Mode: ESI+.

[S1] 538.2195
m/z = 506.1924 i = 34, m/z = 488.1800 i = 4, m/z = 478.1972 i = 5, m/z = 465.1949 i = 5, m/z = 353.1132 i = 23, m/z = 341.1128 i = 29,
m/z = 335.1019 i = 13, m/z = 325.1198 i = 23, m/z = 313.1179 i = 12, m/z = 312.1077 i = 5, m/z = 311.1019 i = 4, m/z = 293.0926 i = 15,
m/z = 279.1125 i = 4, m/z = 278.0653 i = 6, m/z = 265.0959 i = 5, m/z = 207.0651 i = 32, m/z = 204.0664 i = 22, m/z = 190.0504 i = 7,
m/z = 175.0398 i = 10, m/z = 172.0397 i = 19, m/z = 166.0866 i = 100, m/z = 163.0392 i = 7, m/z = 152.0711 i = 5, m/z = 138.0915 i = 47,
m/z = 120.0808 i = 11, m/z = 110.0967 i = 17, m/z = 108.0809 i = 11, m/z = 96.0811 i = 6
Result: Likely formula C28H31N3O8 ([M+H]+, ion C28H32N3O8+). (p = 0.80). It comes off at 2.9 min.
Assigned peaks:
  96.0811 C6H10N+
  108.0809 C7H10N+
  110.0967 C7H12N+
  120.0808 C8H10N+
  138.0915 C8H12NO+
  152.0711 C8H10NO2+
  163.0392 C9H7O3+
  166.0866 C9H12NO2+
  172.0397 C10H6NO2+
  175.0398 C10H7O3+
  190.0504 C10H8NO3+
  204.0664 C11H10NO3+
  207.0651 C11H11O4+
  278.0653 C13H12NO6+
  279.1125 C17H15N2O2+
  293.0926 C17H13N2O3+
  312.1077 C14H18NO7+
  313.1179 C17H17N2O4+
  325.1198 C18H17N2O4+
  335.1019 C19H15N2O4+
  341.1128 C18H17N2O5+
  353.1132 C19H17N2O5+
  478.1972 C26H28N3O6+
  506.1924 C27H28N3O7+

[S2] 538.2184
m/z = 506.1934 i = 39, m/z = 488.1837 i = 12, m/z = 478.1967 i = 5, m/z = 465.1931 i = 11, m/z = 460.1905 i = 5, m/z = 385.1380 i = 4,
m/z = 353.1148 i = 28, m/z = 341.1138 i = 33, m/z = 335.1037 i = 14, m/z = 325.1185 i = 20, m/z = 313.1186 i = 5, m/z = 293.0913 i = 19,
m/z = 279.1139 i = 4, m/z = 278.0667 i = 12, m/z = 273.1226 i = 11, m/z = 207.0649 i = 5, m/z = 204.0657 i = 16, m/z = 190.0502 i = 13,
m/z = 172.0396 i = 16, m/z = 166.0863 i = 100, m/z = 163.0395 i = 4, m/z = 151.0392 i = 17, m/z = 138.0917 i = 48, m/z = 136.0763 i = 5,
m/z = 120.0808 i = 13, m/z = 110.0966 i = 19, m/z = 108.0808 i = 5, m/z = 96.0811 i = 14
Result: Likely formula C28H31N3O8 ([M+H]+, ion C28H32N3O8+). (p = 0.81). It comes off at 3.0 min.
Assigned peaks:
  96.0811 C6H10N+
  108.0808 C7H10N+
  110.0966 C7H12N+
  120.0808 C8H10N+
  136.0763 C8H10NO+
  138.0917 C8H12NO+
  151.0392 C8H7O3+
  163.0395 C9H7O3+
  166.0863 C9H12NO2+
  172.0396 C10H6NO2+
  190.0502 C10H8NO3+
  204.0657 C11H10NO3+
  207.0649 C11H11O4+
  273.1226 C15H17N2O3+
  278.0667 C13H12NO6+
  279.1139 C17H15N2O2+
  293.0913 C17H13N2O3+
  313.1186 C17H17N2O4+
  325.1185 C18H17N2O4+
  335.1037 C19H15N2O4+
  341.1138 C18H17N2O5+
  353.1148 C19H17N2O5+
  465.1931 C27H29O7+
  478.1967 C26H28N3O6+
  488.1837 C27H26N3O6+
  506.1934 C27H28N3O7+

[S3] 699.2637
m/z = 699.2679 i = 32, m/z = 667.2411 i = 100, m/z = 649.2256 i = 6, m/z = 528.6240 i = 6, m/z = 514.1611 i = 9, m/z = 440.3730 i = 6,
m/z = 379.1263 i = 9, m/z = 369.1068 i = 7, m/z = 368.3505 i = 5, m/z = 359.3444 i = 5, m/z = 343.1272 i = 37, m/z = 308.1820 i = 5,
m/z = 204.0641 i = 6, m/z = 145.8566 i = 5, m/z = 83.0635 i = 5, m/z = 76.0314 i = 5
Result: Likely formula C35H40N4O10 ([M+Na]+, ion C35H40N4NaO10+). It comes off at 3.0 min.

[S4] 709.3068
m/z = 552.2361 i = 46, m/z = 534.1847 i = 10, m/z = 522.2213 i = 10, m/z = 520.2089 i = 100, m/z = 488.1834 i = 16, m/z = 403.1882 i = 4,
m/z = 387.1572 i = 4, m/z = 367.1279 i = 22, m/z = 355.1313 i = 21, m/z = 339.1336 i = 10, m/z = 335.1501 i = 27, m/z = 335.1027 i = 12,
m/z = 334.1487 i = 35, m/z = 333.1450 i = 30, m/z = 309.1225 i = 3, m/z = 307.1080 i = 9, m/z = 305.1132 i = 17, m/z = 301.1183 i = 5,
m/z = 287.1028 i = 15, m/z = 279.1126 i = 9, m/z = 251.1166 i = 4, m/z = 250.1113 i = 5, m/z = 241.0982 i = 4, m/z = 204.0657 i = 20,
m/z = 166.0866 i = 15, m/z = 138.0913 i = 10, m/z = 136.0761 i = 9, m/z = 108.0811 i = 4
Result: Low-mass fragments fit 166.0866 C9H12NO2+, 138.0913 C8H12NO+, 136.0761 C8H10NO+. It comes off at 3.1 min.

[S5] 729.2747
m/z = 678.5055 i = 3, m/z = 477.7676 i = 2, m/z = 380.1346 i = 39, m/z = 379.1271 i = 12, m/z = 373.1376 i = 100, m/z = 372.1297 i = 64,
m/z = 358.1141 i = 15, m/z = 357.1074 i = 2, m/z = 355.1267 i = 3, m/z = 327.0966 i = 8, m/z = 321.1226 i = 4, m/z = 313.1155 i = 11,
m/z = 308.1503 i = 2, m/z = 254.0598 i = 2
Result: Best ion formula, uncertain: C36H42N4NaO11+. Another ion of the same compound would help confirm this. (p = 0.74). It comes off at 3.1 min.
Assigned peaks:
  358.1141 C15H20NO9+
  372.1297 C16H22NO9+
  373.1376 C17H22N2NaO6+
  379.1271 C19H20N2NaO5+
  380.1346 C18H22NO8+

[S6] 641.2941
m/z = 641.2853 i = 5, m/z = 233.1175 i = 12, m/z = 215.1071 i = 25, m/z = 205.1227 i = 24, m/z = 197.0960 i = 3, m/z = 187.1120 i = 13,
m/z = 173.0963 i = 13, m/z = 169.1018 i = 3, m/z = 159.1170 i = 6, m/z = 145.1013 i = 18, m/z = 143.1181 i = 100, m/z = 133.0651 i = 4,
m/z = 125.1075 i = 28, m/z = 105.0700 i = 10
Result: Low-mass fragments fit 159.1170 C12H15+, 145.1013 C11H13+, 143.1181 C7H15N2O+, 125.1075 C7H13N2+, 105.0700 C8H9+. Formula candidates: C30H45N2O13+ (96% of fragment height). It comes off at 3.2 min.

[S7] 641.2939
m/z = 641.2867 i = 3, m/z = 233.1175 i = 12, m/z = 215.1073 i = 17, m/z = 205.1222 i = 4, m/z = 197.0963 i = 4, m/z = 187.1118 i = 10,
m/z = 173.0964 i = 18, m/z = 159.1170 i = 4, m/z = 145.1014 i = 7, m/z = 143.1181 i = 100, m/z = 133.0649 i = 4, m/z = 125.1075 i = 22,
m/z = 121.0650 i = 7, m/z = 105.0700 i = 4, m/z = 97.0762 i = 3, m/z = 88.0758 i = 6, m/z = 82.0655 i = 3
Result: Low-mass fragments fit 145.1014 C11H13+, 143.1181 C7H15N2O+, 125.1075 C7H13N2+, 121.0650 C8H9O+, 88.0758 C4H10NO+. Formula candidates: C30H45N2O13+ (100% of fragment height). It comes off at 3.3 min.

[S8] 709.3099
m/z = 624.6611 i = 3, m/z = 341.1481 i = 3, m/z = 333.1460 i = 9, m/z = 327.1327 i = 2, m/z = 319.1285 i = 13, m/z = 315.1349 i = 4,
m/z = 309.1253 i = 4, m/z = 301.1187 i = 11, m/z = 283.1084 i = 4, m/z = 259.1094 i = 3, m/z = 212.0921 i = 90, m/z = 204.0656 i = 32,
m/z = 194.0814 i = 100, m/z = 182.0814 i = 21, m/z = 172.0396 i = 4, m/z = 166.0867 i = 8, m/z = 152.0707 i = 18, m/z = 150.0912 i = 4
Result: Low-mass fragments fit 166.0867 C9H12NO2+, 152.0707 C8H10NO2+. Formula candidates: C39H46N2NaO9+ (97% of fragment height). It comes off at 3.3 min.

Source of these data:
Sample origin: Cucumis melo
Acquired on: Q Exactive
Study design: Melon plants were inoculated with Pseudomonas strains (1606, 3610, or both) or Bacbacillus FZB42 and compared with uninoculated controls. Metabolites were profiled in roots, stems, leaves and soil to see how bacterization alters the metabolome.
Sample: treatment: Pseudomonas 1606 and 3610 together; material: leaf 4
Title: bacterized plants
